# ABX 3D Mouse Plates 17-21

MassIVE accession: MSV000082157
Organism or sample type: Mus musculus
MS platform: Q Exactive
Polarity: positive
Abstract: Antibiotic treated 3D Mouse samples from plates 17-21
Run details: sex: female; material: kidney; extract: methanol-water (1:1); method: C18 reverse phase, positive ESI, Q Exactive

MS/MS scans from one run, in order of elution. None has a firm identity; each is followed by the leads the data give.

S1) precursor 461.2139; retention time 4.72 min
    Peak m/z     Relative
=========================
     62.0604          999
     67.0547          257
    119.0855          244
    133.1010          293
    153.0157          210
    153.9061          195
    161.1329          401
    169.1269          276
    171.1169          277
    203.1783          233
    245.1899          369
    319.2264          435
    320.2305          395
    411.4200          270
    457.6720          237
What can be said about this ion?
Small ions: 171.1169 C13H15+, 161.1329 C12H17+, 133.1010 C10H13+, 119.0855 C9H11+, 67.0547 C5H7+, 62.0604 C2H8NO+. No formula scored well. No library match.

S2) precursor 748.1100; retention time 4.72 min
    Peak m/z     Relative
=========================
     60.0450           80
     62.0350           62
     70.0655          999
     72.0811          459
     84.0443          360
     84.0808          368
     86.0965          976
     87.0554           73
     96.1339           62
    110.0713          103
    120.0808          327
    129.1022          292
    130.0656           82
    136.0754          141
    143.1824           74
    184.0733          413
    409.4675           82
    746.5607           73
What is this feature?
Small ions: 136.0754 C8H10NO+, 130.0656 C9H8N+, 129.1022 C6H13N2O+, 120.0808 C8H10N+, 110.0713 C5H8N3+, 87.0554 C3H7N2O+, 86.0965 C5H12N+, 84.0808 C5H10N+, 84.0443 C4H6NO+, 72.0811 C4H10N+, 70.0655 C4H8N+, 60.0450 C2H6NO+. No formula scored well. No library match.

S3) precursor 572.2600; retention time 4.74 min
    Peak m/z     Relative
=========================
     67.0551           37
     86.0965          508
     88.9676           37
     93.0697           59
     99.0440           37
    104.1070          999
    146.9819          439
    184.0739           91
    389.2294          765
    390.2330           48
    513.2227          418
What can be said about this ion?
Formula candidates: C25H44NNaO10P+, score 0.78. Top candidate: [M+Na]+ of C25H44NO10P. Assuming C25H44NNaO10P+: main product ions: 513.2227 C23H39NaO9P+, 146.9819 C2H5NaO4P+, 104.1070 C5H14NO+, 93.0697 C7H9+, 86.0965 C5H12N+. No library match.

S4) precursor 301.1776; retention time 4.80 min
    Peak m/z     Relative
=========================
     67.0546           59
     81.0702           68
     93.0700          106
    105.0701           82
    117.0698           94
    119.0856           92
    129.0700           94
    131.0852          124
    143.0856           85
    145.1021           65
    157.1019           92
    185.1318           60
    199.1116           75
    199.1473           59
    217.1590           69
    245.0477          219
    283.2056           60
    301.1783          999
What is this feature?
Small ions: 131.0852 C10H11+, 119.0856 C9H11+, 117.0698 C9H9+, 105.0701 C8H9+, 93.0700 C7H9+, 81.0702 C6H9+, 67.0546 C5H7+. No formula scored well. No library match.

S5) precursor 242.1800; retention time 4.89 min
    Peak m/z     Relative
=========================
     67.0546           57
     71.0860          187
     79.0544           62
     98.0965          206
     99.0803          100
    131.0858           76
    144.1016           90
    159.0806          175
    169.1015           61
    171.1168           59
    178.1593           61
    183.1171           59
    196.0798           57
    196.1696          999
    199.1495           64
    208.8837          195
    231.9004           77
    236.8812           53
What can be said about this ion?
Small ions: 169.1015 C13H13+. No formula scored well. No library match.

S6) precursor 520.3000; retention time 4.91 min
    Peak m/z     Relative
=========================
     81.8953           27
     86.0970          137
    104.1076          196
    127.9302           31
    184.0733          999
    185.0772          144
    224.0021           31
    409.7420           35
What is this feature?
Small ions: 104.1076 C5H14NO+, 86.0970 C5H12N+. No formula scored well. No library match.

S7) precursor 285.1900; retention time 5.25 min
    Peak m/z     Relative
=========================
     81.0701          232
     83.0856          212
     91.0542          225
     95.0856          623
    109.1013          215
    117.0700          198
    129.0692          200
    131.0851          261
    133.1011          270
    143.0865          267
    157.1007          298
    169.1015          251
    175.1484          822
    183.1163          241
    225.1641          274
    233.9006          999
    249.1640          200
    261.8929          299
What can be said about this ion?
Small ions: 109.1013 C8H13+, 95.0856 C7H11+, 83.0856 C6H11+, 81.0701 C6H9+. No formula scored well. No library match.

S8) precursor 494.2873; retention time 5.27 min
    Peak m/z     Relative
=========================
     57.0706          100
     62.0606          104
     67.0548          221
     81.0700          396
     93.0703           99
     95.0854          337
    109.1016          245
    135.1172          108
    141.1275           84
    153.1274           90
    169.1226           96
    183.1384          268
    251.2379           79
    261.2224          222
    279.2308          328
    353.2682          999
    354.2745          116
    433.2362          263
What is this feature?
Probably PE 18:1, C23H44NO8P, as [M+H]+. Estimated probability 0.90.
Assigned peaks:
- 57.0706 C4H9+
- 62.0606 C2H8NO+
- 67.0548 C5H7+
- 81.0700 C6H9+
- 93.0703 C7H9+
- 95.0854 C7H11+
- 109.1016 C8H13+
- 135.1172 C10H15+
- 141.1275 C9H17O+
- 153.1274 C10H17O+
- 169.1226 C10H17O2+
- 183.1384 C11H19O2+
- 251.2379 C17H31O+
- 261.2224 C18H29O+
- 353.2682 C21H37O4+
- 433.2362 C21H38O7P+ loss of C2H7NO

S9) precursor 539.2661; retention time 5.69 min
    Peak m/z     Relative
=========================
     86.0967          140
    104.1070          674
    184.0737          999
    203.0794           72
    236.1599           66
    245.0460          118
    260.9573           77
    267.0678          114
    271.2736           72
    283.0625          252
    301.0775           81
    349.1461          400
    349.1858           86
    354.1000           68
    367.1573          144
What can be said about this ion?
Small ions: 104.1070 C5H14NO+, 86.0967 C5H12N+. No formula scored well. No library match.

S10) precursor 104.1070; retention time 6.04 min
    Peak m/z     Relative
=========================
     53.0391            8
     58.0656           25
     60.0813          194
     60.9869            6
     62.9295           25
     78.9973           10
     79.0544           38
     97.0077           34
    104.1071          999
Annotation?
[M]+ of C5H14NO; a weak lead is Choline, C[N+](C)(C)CCO or something close to it. Class: Organonitrogen compounds. Estimated probability 0.69.
Assigned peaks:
- 53.0391 C4H5+ loss of CH9NO
- 58.0656 C3H8N+ loss of C2H6O
- 60.0813 C3H10N+ loss of C2H4O
- 104.1071 C5H14NO+ precursor
Possible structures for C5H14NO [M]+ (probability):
- Choline, C[N+](C)(C)CCO: 46%
- not listed: 54%

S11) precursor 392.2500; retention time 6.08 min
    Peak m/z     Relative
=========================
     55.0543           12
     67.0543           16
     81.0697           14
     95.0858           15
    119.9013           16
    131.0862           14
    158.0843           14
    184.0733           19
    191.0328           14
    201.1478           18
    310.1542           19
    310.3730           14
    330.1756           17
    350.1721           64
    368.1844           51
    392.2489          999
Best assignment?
Small ions: 95.0858 C7H11+, 81.0697 C6H9+, 67.0543 C5H7+, 55.0543 C4H7+. No formula scored well. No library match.

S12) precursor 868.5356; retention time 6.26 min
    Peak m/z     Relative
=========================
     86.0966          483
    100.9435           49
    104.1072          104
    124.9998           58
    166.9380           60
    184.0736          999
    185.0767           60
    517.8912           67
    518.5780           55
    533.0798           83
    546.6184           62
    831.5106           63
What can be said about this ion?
Small ions: 104.1072 C5H14NO+, 86.0966 C5H12N+. No formula scored well. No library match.

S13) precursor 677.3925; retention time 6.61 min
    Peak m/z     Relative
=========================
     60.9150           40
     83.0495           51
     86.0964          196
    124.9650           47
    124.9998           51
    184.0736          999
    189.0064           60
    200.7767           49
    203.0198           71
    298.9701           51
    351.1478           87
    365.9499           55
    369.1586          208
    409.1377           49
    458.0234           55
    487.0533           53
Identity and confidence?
Small ions: 86.0964 C5H12N+, 83.0495 C5H7O+. No formula scored well. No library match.

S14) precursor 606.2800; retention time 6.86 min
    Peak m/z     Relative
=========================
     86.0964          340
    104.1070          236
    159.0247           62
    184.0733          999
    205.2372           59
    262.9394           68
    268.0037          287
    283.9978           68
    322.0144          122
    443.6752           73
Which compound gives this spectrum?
Small ions: 104.1070 C5H14NO+, 86.0964 C5H12N+. No formula scored well. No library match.

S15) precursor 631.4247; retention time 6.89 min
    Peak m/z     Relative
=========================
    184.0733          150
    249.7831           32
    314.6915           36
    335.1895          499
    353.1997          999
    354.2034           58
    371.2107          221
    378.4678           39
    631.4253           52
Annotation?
Formula candidates: C34H65O6P2+, score 0.33. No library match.

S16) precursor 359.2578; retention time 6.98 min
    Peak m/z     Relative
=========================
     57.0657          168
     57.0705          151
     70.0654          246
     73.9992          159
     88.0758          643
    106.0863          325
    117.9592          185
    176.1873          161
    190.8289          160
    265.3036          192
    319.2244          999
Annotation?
Small ions: 106.0863 C4H12NO2+, 88.0758 C4H10NO+, 70.0654 C4H8N+. No formula scored well. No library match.

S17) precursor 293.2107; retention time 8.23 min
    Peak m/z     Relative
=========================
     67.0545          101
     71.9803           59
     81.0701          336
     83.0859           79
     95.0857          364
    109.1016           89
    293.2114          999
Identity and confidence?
Best ion formula, uncertain: C18H29O3+. This scan alone may not settle the call. Estimated probability 0.89.
Assigned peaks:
- 67.0545 C5H7+
- 81.0701 C6H9+
- 83.0859 C6H11+
- 95.0857 C7H11+
- 109.1016 C8H13+
- 293.2114 C18H29O3+ precursor
